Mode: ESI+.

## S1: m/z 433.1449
strong (>30%): 166.0498 [C8H8NO3+]
medium (5-30%): 149.0471 167.0533 194.0447 [C9H8NO4+] 208.0602 [C10H10NO4+] 226.0708 [C10H12NO5+]
weak (<5%): 123.0442 127.0390 [C6H7O3+] 165.0420 195.0507
Interpretation: Tentative composition C17H25N2O11+. Confidence 0.63. RT 167 s.

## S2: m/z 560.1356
strong (>30%): 166.0499 [C8H8NO3+] 560.1367 [C24H27NNaO13+ precursor]
medium (5-30%): 85.0291 [C4H5O2+] 127.0392 [C6H7O3+] 131.0509 131.0705 [C6H11O3+] 194.0448 [C9H8NO4+] 232.0743 [C14H11NNaO+] 248.0529 [C10H11NNaO5+] 335.0736 [C14H16NaO8+]
Interpretation: Tentative composition C24H27NNaO13+. A better scan would help confirm this. Confidence 0.61. RT 168 s.

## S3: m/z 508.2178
strong (>30%): 237.0756 [C12H13O5+]
medium (5-30%): 148.0518 [C9H8O2+•] 149.0598 [C9H9O2+] 177.0546 [C10H9O3+] 181.0858 [C10H13O3+] 191.0702 [C11H11O3+] 209.0808 [C11H13O4+] 238.0791 302.1020 [C16H16NO5+] 330.0969 [C17H16NO6+]
Interpretation: Tentative composition C25H34NO10+. Confidence 0.81. RT 169 s.

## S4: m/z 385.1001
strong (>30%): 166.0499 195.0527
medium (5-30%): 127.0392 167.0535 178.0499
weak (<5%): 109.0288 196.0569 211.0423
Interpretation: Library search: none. Candidate ion formulas, none certain: C15H21N4O4S2+ (score 0.44, explains 100%). Small ions: 127.0392 C6H7O3+. RT 169 s.

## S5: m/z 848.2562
strong (>30%): 166.0499 [C8H8NO3+] 194.0448 [C9H8NO4+]
medium (5-30%): 167.0533 195.0499 208.0603 [C10H10NO4+] 226.0709 [C10H12NO5+]
weak (<5%): 109.0287 127.0391 [C6H7O3+] 149.0471 165.0420
Interpretation: C34H46N3O22+; most likely C17H21NO11 as [2M+NH4]+. No structure assigned. This ion alone may not settle the call. Confidence 0.87. RT 170 s.

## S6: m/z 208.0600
strong (>30%): 95.0496 [C6H7O+] 120.0447 [C7H6NO+ (C3H4O3 lost)] 149.0491 149.0615 150.0186 [C7H4NO3+ (C3H6O lost)] 165.0421 [C8H7NO3+•] 166.0499 [C8H8NO3+ (C2H2O lost)] 180.0655 [C9H10NO3+ (CO lost)]
medium (5-30%): 125.0598 [C7H9O2+ (C3HNO2 lost)] 175.0392
Interpretation: Tentative composition C10H10NO4+. This ion alone may not settle the call. Confidence 0.74. RT 171 s.

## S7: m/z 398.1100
strong (>30%): 109.0287 [C6H5O2+] 149.0473 [C8H7NO2+•] 165.0420 [C8H7NO3+•] 166.0500 [C8H8NO3+] 208.0604 [C10H10NO4+]
medium (5-30%): 81.0341 [C5H5O+] 95.0497 [C6H7O+] 120.0460 125.0600 [C7H9O2+] 137.0599 [C8H9O2+]
Interpretation: Tentative composition C17H20NO10+. This ion alone may not settle the call. Confidence 0.62. RT 172 s.

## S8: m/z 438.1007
strong (>30%): 169.0472 [C6H10NaO4+] 407.0824 [C16H18NNaO10+•]
medium (5-30%): 141.0522 [C5H10NaO3+] 170.0506 185.0421 [C6H10NaO5+] 197.0421 [C7H10NaO5+] 213.0370 [C7H10NaO6+] 216.0268 [C9H7NNaO4+] 259.0423 [C8H12NaO8+] 408.0859
Interpretation: C17H21NNaO11+; most likely C17H21NO11 as [M+Na]+. No structure assigned. This ion alone may not settle the call. Confidence 0.87. RT 173 s.

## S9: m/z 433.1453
strong (>30%): 166.0499 [C8H8NO3+]
medium (5-30%): 149.0471 155.0702 [C8H11O3+] 165.0420 167.0534 194.0447 [C9H8NO4+] 208.0603 [C10H10NO4+] 226.0709 [C10H12NO5+]
weak (<5%): 127.0391 [C6H7O3+] 195.0507
Interpretation: Tentative composition C17H25N2O11+. Confidence 0.63. RT 173 s.

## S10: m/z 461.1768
strong (>30%): 166.0499 [C8H8NO3+]
medium (5-30%): 109.0300 127.0392 [C6H7O3+] 167.0535 180.0681 194.0450 [C9H8NO4+] 195.0526 [C9H9NO4+•] 208.0606 [C10H10NO4+] 226.0746 385.0993
Interpretation: C19H29N2O11+; most likely C19H25NO11 as [M+NH4]+. No structure assigned. Confidence 0.81. RT 174 s.

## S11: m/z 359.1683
strong (>30%): 287.1462 [C12H24NaO6+ (C3H4O2 lost)] 359.1674 [C15H28NaO8+ precursor]
medium (5-30%): 215.1254 [C9H20NaO4+] 288.1503
weak (<5%): 178.0499 214.0529 216.1322 256.2319
Interpretation: C15H28NaO8+; most likely C15H28O8 as [M+Na]+. No structure assigned. This ion alone may not settle the call. Confidence 0.78. RT 176 s.

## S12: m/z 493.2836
strong (>30%): 124.0395 [C6H6NO2+] 209.0810 [C11H13O4+] 265.0860 [C17H13O3+] 493.2809 [C28H37N4O4+ precursor]
medium (5-30%): 155.1182 [C8H15N2O+] 166.0499 [C8H8NO3+] 177.0544 [C10H9O3+] 181.0859 [C10H13O3+] 251.0703 [C16H11O3+] 268.0817
Interpretation: Tentative composition C28H37N4O4+. A better scan would help confirm this. Confidence 0.65. RT 178 s.
Chance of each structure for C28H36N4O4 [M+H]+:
- O=C1C2c3cc(ccc3OC2c2ccc(O)cc2)C2CC(O)=NCCCN1CCCCNCCCN2: 22%
- O=C1CC2NCCCNCCCCN(CCCN1)C(=O)C=Cc1ccc(O)c(c1)Oc1ccc2cc1: 7%
- O=C1CC2NCCCNCCCCN(CCCN1)C(=O)C1c3c(cccc32)OC1c1ccc(O)cc1: 7%
- O=C1CC2NCCCCNCCCN(CCCN1)C(=O)C1c3cc2ccc3OC1c1ccc(O)cc1: 4%
- not listed: 60%

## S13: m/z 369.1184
strong (>30%): 175.0390 207.0651
medium (5-30%): 127.0393 137.0616 147.0440 161.0598 167.0703 193.0859 208.0690 291.1020
Interpretation: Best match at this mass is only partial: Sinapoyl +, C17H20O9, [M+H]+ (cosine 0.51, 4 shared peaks). No confident formula. Precursor loses C6H10O5 to 207.0651, C6H8O6 to 193.0859. Small ions: 127.0393 C6H7O3+. RT 179 s.

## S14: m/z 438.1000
strong (>30%): 169.0471 [C6H10NaO4+] 407.0822 [C16H18NNaO10+•]
medium (5-30%): 125.0223 141.0523 [C5H10NaO3+] 170.0533 185.0420 [C6H10NaO5+] 213.0401 [C9H9O6+] 259.0464 [C10H11O8+] 408.0853 409.0981
Interpretation: C17H21NNaO11+; most likely C17H21NO11 as [M+Na]+. No structure assigned. This ion alone may not settle the call. Confidence 0.87. RT 179 s.

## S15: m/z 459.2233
strong (>30%): 109.1015 [C8H13+] 119.0857 [C9H11+] 135.1169 [C10H15+] 175.1481 [C13H19+] 193.1587 [C13H21O+] 211.1691 [C13H23O2+]
medium (5-30%): 95.0870 133.1013 [C10H13+] 137.0961 [C9H13O+] 166.0499
Interpretation: Tentatively CC1=CC(=O)CC(C)(C)C1CCC(C)OC1OC(COC(=O)CC(=O)O)C(O)C(O)C1O or a related isomer (C22H34O10, [M+H]+). Class: Fatty Acyls. Confidence 0.68. RT 179 s.
Chance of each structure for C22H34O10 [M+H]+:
- CC1=CC(=O)CC(C)(C)C1CCC(C)OC1OC(COC(=O)CC(=O)O)C(O)C(O)C1O: 68%
- not listed: 32%

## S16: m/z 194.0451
strong (>30%): 166.0499 [C8H8NO3+ (CO lost)] 178.0497
medium (5-30%): 95.0495 [C6H7O+ (C3HNO3 lost)] 110.0604 [C6H8NO+ (C3O3 lost)] 133.0648 135.0440 [C8H7O2+ (CHNO2 lost)] 150.0550 [C8H8NO2+ (CO2 lost)] 161.0596 167.0534 194.0447 [C9H8NO4+ precursor]
Interpretation: The ion is C9H8NO4+. Confidence 0.90. RT 180 s.
Chance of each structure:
- DIMBOA, COc1ccc2c(c1)OC(O)C(=O)N2O as [M+H-H2O]+: 30%
- 6-methoxy-2-oxo-1,3-benzoxazole-3-carbaldehyde, COc1ccc2c(c1)oc(=O)n2C=O as [M+H]+: 5%
- not listed: 65%

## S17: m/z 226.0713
strong (>30%): 166.0499 [C8H8NO3+ (C2H4O2 lost)]
medium (5-30%): 95.0496 [C6H7O+] 110.0604 [C6H8NO+] 122.0602 [C7H8NO+] 123.0442 [C7H7O2+] 138.0550 [C7H8NO2+ (C3H4O3 lost)] 167.0555 208.0638
weak (<5%): 151.0265 180.0682
Interpretation: Tentatively HDMBOA, COc1ccc2c(c1)OC(O)C(=O)N2OC (C10H11NO5, [M+H]+). Confidence 0.65. RT 180 s.
Chance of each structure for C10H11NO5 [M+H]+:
- HDMBOA, COc1ccc2c(c1)OC(O)C(=O)N2OC: 65%
- 4-hydroxy-2,7-dimethoxy-1,4-benzoxazin-3-one, COc1ccc2c(c1)OC(OC)C(=O)N2O: 4%
- COC(=O)C(=O)Nc1cc(OC)ccc1O (in silico): 3%
- not listed: 28%

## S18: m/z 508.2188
strong (>30%): 151.0389 [C8H7O3+] 209.0807 [C11H13O4+] 237.0755 [C12H13O5+]
medium (5-30%): 121.0649 [C8H9O+] 148.0518 [C9H8O2+•] 149.0597 [C9H9O2+] 177.0545 [C10H9O3+] 181.0857 [C10H13O3+] 191.0702 [C11H11O3+] 238.0790
Interpretation: C25H34NO10+; most likely C25H30O10 as [M+NH4]+. No structure assigned. A better scan would help confirm this. Confidence 0.70. RT 181 s.

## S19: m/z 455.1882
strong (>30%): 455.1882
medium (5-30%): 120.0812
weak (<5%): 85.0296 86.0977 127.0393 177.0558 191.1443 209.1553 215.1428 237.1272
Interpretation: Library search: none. No confident formula. Small ions: 127.0393 C6H7O3+, 120.0812 C8H10N+. Often a marker: 120.0812 (phenylalanine immonium); isomers are possible. RT 184 s.

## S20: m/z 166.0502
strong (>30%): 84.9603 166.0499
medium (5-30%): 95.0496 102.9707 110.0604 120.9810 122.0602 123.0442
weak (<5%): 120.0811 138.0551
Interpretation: The ion is C8H8NO3+. Possibly formed in the source. RT 184 s.

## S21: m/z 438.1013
strong (>30%): 169.0472 [C6H10NaO4+] 407.0826 [C16H18NNaO10+•]
medium (5-30%): 125.0225 127.0403 141.0541 [C7H9O3+] 170.0526 185.0420 [C6H10NaO5+] 213.0370 [C7H10NaO6+] 408.0949
weak (<5%): 197.0446 [C9H9O5+]
Interpretation: C17H21NNaO11+; most likely C17H21NO11 as [M+Na]+. No structure assigned. This ion alone may not settle the call. Confidence 0.87. RT 185 s.

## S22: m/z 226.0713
strong (>30%): 166.0499 [C8H8NO3+ (C2H4O2 lost)]
medium (5-30%): 95.0496 [C6H7O+] 110.0604 [C6H8NO+] 122.0602 [C7H8NO+] 123.0443 [C7H7O2+] 138.0551 [C7H8NO2+ (C3H4O3 lost)] 167.0536 208.0638
weak (<5%): 151.0265 165.0421
Interpretation: Tentatively HDMBOA, COc1ccc2c(c1)OC(O)C(=O)N2OC (C10H11NO5, [M+H]+). Confidence 0.66. RT 186 s.
Chance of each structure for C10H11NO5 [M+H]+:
- HDMBOA, COc1ccc2c(c1)OC(O)C(=O)N2OC: 66%
- 4-hydroxy-2,7-dimethoxy-1,4-benzoxazin-3-one, COc1ccc2c(c1)OC(OC)C(=O)N2O: 4%
- COC(=O)C(=O)Nc1cc(OC)ccc1O (in silico): 3%
- not listed: 27%

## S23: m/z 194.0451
strong (>30%): 166.0499 [C8H8NO3+ (CO lost)]
medium (5-30%): 95.0496 [C6H7O+ (C3HNO3 lost)] 110.0604 [C6H8NO+ (C3O3 lost)] 133.0649 135.0441 [C8H7O2+ (CHNO2 lost)] 150.0550 [C8H8NO2+ (CO2 lost)] 161.0597 167.0535 178.0497 194.0448 [C9H8NO4+ precursor]
Interpretation: The ion is C9H8NO4+. Confidence 0.90. RT 186 s.
Chance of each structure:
- DIMBOA, COc1ccc2c(c1)OC(O)C(=O)N2O as [M+H-H2O]+: 30%
- 6-methoxy-2-oxo-1,3-benzoxazole-3-carbaldehyde, COc1ccc2c(c1)oc(=O)n2C=O as [M+H]+: 5%
- not listed: 65%

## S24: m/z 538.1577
strong (>30%): 302.1021 [C16H16NO5+] 330.0970 [C17H16NO6+]
medium (5-30%): 151.0390 [C8H7O3+] 237.0757 [C12H13O5+] 238.0794 [C19H10+•] 303.1052 331.1003 348.1074 [C17H18NO7+]
weak (<5%): 177.0547 [C10H9O3+] 287.0790
Interpretation: Tentative composition C24H28NO13+. A better scan would help confirm this. Confidence 0.84. RT 186 s.

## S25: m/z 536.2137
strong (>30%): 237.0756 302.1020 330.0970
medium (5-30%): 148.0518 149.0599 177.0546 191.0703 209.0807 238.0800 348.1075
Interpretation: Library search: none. Candidate ion formulas, none certain: C26H34NO11+ (score 0.73, explains 92%). Under C26H34NO11+: fragments: 348.1075 C17H18NO7+, 330.0970 C17H16NO6+, 302.1020 C16H16NO5+, 237.0756 C12H13O5+, 209.0807 C11H13O4+, 191.0703 C11H11O3+, 177.0546 C10H9O3+, 149.0599 C9H9O2+. RT 187 s.

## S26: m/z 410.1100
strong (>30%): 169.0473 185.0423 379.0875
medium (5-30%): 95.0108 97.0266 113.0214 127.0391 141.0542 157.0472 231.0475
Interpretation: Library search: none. No confident formula. RT 188 s.

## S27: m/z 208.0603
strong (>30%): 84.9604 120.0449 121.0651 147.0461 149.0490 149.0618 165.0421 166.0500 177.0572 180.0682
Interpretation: The ion is C10H10NO4+. This ion alone may not settle the call. RT 188 s.

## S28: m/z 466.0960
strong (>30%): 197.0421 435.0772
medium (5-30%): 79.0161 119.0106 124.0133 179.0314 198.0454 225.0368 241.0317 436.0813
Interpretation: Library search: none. Candidate ion formulas, none certain: C18H21NNaO12+ (score 0.16, explains 94%). RT 189 s.

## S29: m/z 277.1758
strong (>30%): 87.0446 [C4H7O2+] 172.0968 [C8H14NO3+]
medium (5-30%): 158.0814 [C7H12NO3+] 173.1026
weak (<5%): 149.0252 172.0763
Interpretation: Tentative composition C12H25N2O5+. Confidence 0.90. RT 189 s.

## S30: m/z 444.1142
strong (>30%): 166.0499 [C8H8NO3+]
medium (5-30%): 95.0496 [C6H7O+] 109.0287 [C6H5O2+] 120.0446 [C7H6NO+] 127.0391 [C6H7O3+] 149.0471 [C8H7NO2+•] 165.0421 167.0534 194.0447 [C9H8NO4+] 208.0603 [C10H10NO4+]
Interpretation: Tentative composition C18H22NO12+. Confidence 0.51. RT 190 s.

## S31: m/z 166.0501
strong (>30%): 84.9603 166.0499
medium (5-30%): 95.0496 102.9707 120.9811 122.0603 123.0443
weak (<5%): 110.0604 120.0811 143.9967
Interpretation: The ion is C8H8NO3+. Possibly formed in the source. RT 190 s.

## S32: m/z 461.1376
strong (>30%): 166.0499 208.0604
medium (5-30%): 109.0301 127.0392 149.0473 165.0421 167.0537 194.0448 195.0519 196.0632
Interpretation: Likely metal adduct ion. Confidence 0.53. RT 191 s.

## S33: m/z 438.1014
strong (>30%): 131.0720 169.0472 [C6H10NaO4+] 407.0822 [C16H18NNaO10+•]
medium (5-30%): 84.0823 141.0543 [C7H9O3+] 185.0419 [C6H10NaO5+] 197.0447 [C9H9O5+] 199.1362 213.0397 [C9H9O6+] 408.0932 [C16H19NNaO10+ (CH2O lost)]
Interpretation: C17H21NNaO11+; most likely C17H21NO11 as [M+Na]+. No structure assigned. This ion alone may not settle the call. Confidence 0.87. RT 191 s.

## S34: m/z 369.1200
strong (>30%): 175.0390 207.0651
medium (5-30%): 119.0495 137.0616 147.0445 161.0615 167.0726 208.0695 291.1025 351.1072
Interpretation: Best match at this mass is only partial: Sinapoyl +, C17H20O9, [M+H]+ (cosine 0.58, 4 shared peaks). No confident formula. RT 192 s.

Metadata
Organism: Zea mays
Acquired on: Q-Exactive
Sample metadata: method: Q-Exactive LC-MS/MS; health: healthy
Title: 3D-Maize I
